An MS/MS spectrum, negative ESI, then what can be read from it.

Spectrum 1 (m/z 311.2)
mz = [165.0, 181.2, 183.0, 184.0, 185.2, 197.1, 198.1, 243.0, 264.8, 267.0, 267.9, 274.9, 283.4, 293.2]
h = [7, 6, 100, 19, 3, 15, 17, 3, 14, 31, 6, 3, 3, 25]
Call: Tentative composition C17H27O3S-. This spectrum alone may not be enough to confirm it. Retention 333 s. Collision energy 35.

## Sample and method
Instrument: LTQ-FT (Thermo Fisher Scientific)
This injection: a blank or control run
Study: LC-MS analysis of parsley
Repository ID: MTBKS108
